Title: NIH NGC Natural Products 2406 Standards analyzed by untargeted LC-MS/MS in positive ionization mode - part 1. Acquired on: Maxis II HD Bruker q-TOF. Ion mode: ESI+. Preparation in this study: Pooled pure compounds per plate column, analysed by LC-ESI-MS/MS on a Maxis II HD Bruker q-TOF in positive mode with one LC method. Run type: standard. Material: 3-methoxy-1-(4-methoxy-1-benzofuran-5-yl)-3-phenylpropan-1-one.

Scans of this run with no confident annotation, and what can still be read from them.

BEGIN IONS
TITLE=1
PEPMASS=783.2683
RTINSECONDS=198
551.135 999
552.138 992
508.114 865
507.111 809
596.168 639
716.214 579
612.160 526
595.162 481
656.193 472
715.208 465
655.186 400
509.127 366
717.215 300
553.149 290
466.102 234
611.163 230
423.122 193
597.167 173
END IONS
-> Best ion formula, uncertain: C29H49O24+. The selected precursor is its M+2 isotope peak.

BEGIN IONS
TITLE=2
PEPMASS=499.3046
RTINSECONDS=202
155.071 999 C8H11O3+
213.128 969 C15H17O+
183.115 787 C14H15+
145.101 780 C11H13+
143.084 669 C11H11+
109.064 659 C7H9O+
105.069 657 C8H9+
171.079 613 C12H11O+
463.285 562 C30H39O4+
159.117 553 C12H15+
95.085 501 C7H11+
107.089 472
445.280 465
171.115 413 C13H15+
169.100 386 C13H13+
231.135 385
93.069 380 C7H9+
185.095 358 C13H13O+
END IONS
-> Best ion formula, uncertain: C30H43O6+.

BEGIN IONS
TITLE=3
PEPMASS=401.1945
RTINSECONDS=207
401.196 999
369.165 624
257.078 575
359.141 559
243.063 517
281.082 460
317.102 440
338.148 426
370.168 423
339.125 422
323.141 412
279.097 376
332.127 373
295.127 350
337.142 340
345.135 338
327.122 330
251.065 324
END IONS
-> Best ion formula, uncertain: C23H29O6+. This scan alone may not settle the call.

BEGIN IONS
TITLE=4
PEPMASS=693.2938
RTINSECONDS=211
419.186 999 C26H27O5+
137.058 980 C8H9O2+
437.193 609 C26H29O6+
479.206 384 C28H31O7+
497.209 282 C35H29O3+
138.065 236
420.186 202
597.274 170 C33H41O10+
435.222 160 C20H35O10+
401.179 159
307.133 150 C20H19O3+
173.099 148
342.150 139
455.202 136 C26H31O7+
369.169 136 C22H25O5+
325.151 134 C13H25O9+
283.128 133
247.097 130 C14H15O4+
END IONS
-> Best ion formula, uncertain: C38H45O12+.
Candidates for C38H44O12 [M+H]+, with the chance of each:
  CC(=O)OC1CC(O)C23COC(OC(=O)Cc4ccccc4)C1(C)C2CC(O)C1(C)C3C(=O)C(OC(C)=O)C2(C)C(c3ccoc3)CC3OC321: 0.40
  not listed: 0.60

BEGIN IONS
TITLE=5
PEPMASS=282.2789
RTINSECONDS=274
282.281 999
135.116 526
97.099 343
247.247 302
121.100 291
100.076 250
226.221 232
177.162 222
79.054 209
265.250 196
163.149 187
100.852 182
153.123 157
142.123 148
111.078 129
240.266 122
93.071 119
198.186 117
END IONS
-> Composition C18H36NO+; not identified further.
